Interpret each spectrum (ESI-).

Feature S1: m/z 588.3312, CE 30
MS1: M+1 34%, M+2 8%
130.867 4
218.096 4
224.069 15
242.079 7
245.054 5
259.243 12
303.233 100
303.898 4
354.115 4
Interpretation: Likely formula C28H50NO7P ([M+HCOO]-, ion C29H51NO9P-). Likely class: Glycerophospholipids. Confidence 0.95. Retention time: 2.0 min.
Peaks: m/z 218.096 C9H17NO3P-; m/z 224.069 C7H15NO5P-; m/z 242.079 C7H17NO6P-; m/z 259.243 C19H31-; m/z 303.233 C20H31O2-

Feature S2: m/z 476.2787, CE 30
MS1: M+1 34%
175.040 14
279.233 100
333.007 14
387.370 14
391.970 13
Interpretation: Probably LPE 18:2, C23H44NO7P, as [M-H]-. Confidence 0.72. Retention time: 2.1 min.
Peaks: m/z 175.040 C10H7O3-; m/z 279.233 C18H31O2- loss of C5H12NO5P

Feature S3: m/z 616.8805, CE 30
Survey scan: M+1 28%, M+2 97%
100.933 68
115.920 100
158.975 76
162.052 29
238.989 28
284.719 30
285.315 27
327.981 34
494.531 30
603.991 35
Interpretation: Reads as inorganic or metal-containing ion. Confidence 0.65. Retention time: 2.1 min.

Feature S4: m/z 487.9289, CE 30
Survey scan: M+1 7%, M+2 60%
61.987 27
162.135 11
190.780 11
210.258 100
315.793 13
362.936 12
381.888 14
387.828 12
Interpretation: Reads as inorganic or metal-containing ion. Confidence 0.65. Retention time: 2.3 min.

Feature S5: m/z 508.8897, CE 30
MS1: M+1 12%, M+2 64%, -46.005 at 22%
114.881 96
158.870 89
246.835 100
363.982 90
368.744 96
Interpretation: Reads as inorganic or metal-containing ion. Confidence 0.65. Retention time: 2.3 min.

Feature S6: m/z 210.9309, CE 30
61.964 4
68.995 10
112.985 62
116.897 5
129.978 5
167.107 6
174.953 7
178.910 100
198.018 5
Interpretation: Reads as inorganic or metal-containing ion. Confidence 0.80. The spectrum may be mixed. Retention time: 2.3 min.

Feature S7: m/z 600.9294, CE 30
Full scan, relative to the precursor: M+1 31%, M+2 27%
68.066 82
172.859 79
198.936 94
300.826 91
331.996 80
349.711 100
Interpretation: Reads as inorganic or metal-containing ion. Confidence 0.65. Retention time: 2.3 min.

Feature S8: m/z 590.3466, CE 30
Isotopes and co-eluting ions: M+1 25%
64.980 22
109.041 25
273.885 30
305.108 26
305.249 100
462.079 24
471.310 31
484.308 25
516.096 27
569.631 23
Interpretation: Probably LPC 20:3, C28H52NO7P, as [M+HCOO]-. Retention time: 2.4 min.

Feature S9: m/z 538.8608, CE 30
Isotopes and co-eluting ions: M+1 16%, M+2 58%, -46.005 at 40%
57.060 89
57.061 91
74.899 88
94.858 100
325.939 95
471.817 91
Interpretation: Reads as inorganic or metal-containing ion. Confidence 0.65. Retention time: 2.4 min.

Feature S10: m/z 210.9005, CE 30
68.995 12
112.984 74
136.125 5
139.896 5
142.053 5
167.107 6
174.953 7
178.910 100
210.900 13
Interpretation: Reads as inorganic or metal-containing ion. Confidence 0.80. The spectrum may be mixed. Retention time: 2.4 min.

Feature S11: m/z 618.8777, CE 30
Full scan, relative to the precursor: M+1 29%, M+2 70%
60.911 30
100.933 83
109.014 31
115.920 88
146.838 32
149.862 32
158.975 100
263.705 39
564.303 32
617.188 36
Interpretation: Reads as inorganic or metal-containing ion. Confidence 0.65. Retention time: 2.4 min.

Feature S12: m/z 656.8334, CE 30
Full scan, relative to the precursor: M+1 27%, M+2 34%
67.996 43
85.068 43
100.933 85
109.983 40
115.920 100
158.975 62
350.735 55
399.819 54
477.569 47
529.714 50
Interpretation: Reads as inorganic or metal-containing ion. Confidence 0.65. Retention time: 2.4 min.

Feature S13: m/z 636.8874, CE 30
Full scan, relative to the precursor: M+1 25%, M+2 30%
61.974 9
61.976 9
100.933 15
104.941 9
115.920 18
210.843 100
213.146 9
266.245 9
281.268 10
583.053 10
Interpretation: Reads as inorganic or metal-containing ion. Confidence 0.65. Retention time: 2.4 min.

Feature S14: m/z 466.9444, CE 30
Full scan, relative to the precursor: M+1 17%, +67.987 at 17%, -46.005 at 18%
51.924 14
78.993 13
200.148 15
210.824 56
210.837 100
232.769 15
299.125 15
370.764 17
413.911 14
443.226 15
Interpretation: Reads as inorganic or metal-containing ion. Confidence 0.65. Retention time: 2.4 min.

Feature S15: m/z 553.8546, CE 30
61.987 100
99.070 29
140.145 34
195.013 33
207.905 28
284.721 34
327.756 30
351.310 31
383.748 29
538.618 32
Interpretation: Reads as inorganic or metal-containing ion. Confidence 0.65. Retention time: 2.5 min.

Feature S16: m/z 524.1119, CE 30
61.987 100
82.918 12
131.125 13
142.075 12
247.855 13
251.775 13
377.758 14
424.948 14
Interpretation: Reads as inorganic or metal-containing ion. Confidence 0.65. The spectrum may be mixed. Retention time: 2.5 min.

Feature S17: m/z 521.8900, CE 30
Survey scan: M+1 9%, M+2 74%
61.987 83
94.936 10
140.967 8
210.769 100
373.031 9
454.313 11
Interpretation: Reads as inorganic or metal-containing ion. Confidence 0.65. Retention time: 2.5 min.

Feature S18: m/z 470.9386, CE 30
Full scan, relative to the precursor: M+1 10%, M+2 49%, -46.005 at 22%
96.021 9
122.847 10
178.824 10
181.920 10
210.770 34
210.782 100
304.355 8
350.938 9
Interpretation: Reads as inorganic or metal-containing ion. Confidence 0.65. Retention time: 2.5 min.

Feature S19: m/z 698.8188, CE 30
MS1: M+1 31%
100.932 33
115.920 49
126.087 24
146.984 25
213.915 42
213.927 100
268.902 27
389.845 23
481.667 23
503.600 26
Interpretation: Reads as inorganic or metal-containing ion. Confidence 0.65. Retention time: 2.5 min.

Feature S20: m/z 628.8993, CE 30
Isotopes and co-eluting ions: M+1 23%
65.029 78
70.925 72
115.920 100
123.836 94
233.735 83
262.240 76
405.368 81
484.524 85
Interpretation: Reads as inorganic or metal-containing ion. Confidence 0.65. Retention time: 2.5 min.

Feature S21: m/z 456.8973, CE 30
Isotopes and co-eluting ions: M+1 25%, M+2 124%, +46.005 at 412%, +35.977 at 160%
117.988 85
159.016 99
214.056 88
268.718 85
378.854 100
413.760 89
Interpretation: Reads as inorganic or metal-containing ion. Confidence 0.65. Retention time: 2.5 min.

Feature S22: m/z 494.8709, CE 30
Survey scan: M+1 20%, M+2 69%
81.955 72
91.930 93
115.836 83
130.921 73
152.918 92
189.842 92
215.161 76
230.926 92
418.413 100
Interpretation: Reads as inorganic or metal-containing ion. Confidence 0.65. Retention time: 2.5 min.

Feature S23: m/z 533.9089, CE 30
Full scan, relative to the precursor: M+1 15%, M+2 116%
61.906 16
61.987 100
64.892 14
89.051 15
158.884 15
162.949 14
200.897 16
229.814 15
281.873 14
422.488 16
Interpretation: Reads as inorganic or metal-containing ion. Confidence 0.65. Retention time: 2.6 min.

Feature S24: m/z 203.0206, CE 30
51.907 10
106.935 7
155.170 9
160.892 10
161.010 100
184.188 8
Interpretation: Neutral losses: C2H2O to 161.010. Formula candidates: C8H11O2S2- (score 0.27, explains 40%). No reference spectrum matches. Retention time: 2.6 min.

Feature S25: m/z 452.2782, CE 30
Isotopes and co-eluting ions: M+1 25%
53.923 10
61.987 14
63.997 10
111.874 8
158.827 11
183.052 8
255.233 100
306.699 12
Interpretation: Tentative composition C21H43NO7P-. Confidence 0.52. Retention time: 2.6 min.
Peaks: m/z 255.233 C16H31O2- loss of C5H12NO5P

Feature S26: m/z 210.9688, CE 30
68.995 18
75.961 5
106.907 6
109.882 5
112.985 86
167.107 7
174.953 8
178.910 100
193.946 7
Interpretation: Reads as inorganic or metal-containing ion. Confidence 0.80. The spectrum may be mixed. Retention time: 2.6 min.

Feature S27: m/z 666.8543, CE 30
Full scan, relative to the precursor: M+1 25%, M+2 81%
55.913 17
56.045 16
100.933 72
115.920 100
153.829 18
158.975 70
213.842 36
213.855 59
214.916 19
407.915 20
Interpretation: Reads as inorganic or metal-containing ion. Confidence 0.65. Retention time: 2.6 min.

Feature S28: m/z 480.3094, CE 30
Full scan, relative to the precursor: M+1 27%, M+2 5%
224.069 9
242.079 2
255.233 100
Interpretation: Likely formula C23H48NO7P ([M-H]-, ion C23H47NO7P-). Likely class: Glycerophospholipids. Confidence 0.99. Retention time: 2.7 min.
Structure candidates for C23H48NO7P [M-H]-, most likely first: CCCCCCCCCCCCCCCC(=O)OCC(O)COP(=O)(O)OCCN(C)C: 0.30; something else: 0.70
Peaks: m/z 224.069 C7H15NO5P-; m/z 255.233 C16H31O2-

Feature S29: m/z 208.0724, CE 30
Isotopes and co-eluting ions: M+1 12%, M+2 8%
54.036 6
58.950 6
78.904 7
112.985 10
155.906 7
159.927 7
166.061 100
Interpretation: Neutral losses: C2H2O to 166.061. Formula candidates: C9H10N3O3- (score 0.26, explains 38%). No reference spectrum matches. Retention time: 2.7 min.

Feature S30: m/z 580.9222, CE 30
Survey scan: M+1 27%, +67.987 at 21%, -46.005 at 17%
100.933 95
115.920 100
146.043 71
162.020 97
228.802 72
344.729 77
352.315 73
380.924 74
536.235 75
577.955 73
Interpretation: Reads as inorganic or metal-containing ion. Confidence 0.65. Retention time: 2.7 min.

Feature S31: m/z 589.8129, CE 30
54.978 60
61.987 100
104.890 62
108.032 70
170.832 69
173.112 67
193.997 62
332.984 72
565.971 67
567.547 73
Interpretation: Reads as inorganic or metal-containing ion. Confidence 0.65. Retention time: 2.7 min.

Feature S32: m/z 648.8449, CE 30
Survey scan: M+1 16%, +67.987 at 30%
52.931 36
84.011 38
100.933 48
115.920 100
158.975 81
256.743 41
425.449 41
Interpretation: Reads as inorganic or metal-containing ion. Confidence 0.65. Retention time: 2.7 min.

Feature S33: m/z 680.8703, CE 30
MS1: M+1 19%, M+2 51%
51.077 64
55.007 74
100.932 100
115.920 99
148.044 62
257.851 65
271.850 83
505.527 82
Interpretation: Reads as inorganic or metal-containing ion. Confidence 0.65. Retention time: 2.8 min.

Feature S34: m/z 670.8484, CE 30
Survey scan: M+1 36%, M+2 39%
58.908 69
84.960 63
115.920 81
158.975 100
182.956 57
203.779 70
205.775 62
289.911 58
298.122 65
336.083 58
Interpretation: Reads as inorganic or metal-containing ion. Confidence 0.65. Retention time: 2.8 min.

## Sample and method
Mass spectrometer: Thermo Q Exactive HF-X Orbitrap
Run type: pooled QC
Method: reversed phase C30, polarity switching
Run details: material: Blood (plasma); sample source: Plasma VLDL Fraction; chromatography: Reversed phase; Thermo Accucore C30 (150 x 2.1 mm, 2.6 µm); sec fraction: QC Pool
Study: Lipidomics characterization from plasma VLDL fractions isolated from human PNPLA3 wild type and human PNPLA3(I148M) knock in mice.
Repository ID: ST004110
